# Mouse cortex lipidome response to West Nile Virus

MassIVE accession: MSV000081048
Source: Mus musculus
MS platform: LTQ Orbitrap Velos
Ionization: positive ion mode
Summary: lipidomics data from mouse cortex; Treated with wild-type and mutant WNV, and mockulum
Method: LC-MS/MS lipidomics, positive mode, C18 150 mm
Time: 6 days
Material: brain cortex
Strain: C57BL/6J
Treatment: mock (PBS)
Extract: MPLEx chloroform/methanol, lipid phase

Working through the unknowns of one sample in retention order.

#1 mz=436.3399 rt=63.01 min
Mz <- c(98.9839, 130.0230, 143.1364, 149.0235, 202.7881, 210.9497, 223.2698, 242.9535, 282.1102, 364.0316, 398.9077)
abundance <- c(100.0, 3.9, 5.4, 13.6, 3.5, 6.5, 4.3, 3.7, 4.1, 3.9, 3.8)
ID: Tentative composition C26H46NO4+. Some main peaks are unassigned, so the spectrum may be mixed.

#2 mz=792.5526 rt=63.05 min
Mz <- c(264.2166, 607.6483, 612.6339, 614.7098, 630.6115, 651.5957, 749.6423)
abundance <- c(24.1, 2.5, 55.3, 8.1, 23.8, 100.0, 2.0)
ann <- c("C13H30NO4+", NA, NA, NA, NA, "C44H77NO2+•", NA)
ID: The ion is C45H79NO8P+. Class: Glycerophospholipids. This scan alone may not settle the call. (p = 0.98)

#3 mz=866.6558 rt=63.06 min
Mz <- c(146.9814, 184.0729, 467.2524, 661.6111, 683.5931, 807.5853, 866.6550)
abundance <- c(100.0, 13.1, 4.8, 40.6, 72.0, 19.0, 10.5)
ann <- c("C2H5NaO4P+", NA, "C23H41NaO6P+", NA, "C43H80NaO4+ (loss of C5H14NO4P)", "C45H85NaO8P+ (loss of C3H9N)", "precursor")
ID: Likely the lipid PC 40:1 (C48H94NO8P, [M+Na]+). This scan alone may not settle the call. (p = 0.73)

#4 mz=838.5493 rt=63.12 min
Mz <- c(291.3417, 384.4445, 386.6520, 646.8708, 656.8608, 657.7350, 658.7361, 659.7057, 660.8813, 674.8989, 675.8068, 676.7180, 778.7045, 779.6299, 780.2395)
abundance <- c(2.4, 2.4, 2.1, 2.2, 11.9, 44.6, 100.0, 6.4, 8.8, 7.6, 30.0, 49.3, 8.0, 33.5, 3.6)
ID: Tentative composition C46H79NO10P+. What was isolated is the M+2 isotope of that ion.

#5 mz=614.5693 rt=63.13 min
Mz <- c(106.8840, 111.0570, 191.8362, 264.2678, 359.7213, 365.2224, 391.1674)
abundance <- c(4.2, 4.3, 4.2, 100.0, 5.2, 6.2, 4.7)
ann <- c(NA, NA, NA, "C18H34N+", NA, NA, NA)
ID: Tentative composition C37H76NO5+. This scan alone may not settle the call. (p = 0.80)

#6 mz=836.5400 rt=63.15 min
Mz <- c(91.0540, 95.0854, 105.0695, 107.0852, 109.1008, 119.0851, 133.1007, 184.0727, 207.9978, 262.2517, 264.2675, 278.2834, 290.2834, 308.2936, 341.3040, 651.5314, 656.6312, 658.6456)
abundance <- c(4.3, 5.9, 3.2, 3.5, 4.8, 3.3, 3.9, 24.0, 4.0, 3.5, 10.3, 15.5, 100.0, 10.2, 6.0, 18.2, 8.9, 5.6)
ann <- c("C7H7+", "C7H11+", NA, NA, "C8H13+", NA, NA, "C5H15NO4P+", NA, NA, "C18H34N+", "C19H36N+", "C20H36N+", "C20H38NO+", "C21H41O3+", NA, NA, NA)
ID: Likely formula C46H78NO10P ([M+H]+, ion C46H79NO10P+). Class: Glycerophospholipids. (p = 0.89)

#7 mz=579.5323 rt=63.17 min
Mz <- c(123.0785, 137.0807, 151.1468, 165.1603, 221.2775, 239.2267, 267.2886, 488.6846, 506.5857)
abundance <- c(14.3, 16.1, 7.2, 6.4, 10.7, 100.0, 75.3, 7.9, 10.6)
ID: The ion is C37H71O4+. This scan alone may not settle the call.

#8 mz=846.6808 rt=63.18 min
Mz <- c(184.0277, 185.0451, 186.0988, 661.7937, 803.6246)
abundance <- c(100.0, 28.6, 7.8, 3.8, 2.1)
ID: Tentative composition C48H95NO8P+. What was isolated is the M+2 isotope of that ion. (p = 0.51)

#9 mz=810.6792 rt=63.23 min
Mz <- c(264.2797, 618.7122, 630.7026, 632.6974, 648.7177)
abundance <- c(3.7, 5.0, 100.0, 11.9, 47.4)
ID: The ion is C48H92NO8+. Class: Sphingolipids. This scan alone may not settle the call. (p = 0.98)

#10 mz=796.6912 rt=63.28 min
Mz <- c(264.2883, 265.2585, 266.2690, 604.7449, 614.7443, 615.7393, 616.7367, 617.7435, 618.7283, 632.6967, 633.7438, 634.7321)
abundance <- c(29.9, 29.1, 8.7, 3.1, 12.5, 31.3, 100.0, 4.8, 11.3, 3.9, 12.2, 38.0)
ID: Tentative composition C48H92NO7+. What was isolated is the M+2 isotope of that ion.

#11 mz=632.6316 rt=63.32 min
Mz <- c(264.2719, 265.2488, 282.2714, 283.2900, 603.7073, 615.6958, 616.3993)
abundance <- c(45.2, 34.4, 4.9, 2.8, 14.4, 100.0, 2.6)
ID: Tentative composition C42H82NO2+. Some main peaks are unassigned, so the spectrum may be mixed.

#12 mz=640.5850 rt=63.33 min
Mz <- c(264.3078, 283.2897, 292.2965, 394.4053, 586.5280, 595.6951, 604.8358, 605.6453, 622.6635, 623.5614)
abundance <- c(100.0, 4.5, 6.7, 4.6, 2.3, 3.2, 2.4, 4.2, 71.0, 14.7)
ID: Tentative composition C39H78NO5+. This scan alone may not settle the call. Some main peaks are unassigned, so the spectrum may be mixed.

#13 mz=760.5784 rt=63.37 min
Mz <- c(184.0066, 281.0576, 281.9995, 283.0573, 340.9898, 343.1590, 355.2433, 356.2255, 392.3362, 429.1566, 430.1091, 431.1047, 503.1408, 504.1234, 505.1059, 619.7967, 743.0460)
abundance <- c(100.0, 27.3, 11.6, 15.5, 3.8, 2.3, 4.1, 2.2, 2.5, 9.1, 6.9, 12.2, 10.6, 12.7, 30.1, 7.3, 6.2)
ann <- c(NA, "C13H14O5P+", NA, "C9H16O8P+", NA, NA, NA, NA, NA, NA, NA, NA, NA, NA, NA, NA, NA)
ID: Tentative composition C42H83NO8P+. This scan alone may not settle the call. (p = 0.61)

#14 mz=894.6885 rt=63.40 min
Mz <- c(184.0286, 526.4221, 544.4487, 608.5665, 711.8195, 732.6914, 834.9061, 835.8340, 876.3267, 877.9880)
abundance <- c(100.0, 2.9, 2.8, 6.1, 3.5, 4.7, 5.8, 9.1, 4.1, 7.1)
ann <- c("C8H9O3P+•", NA, NA, NA, NA, NA, NA, NA, NA, NA)
ID: Tentative composition C52H97NO8P+. This scan alone may not settle the call. (p = 0.72)

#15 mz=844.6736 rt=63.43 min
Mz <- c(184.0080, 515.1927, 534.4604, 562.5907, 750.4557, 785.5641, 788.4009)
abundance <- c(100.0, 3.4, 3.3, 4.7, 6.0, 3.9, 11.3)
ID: Tentative composition C48H95NO8P+. This scan alone may not settle the call.
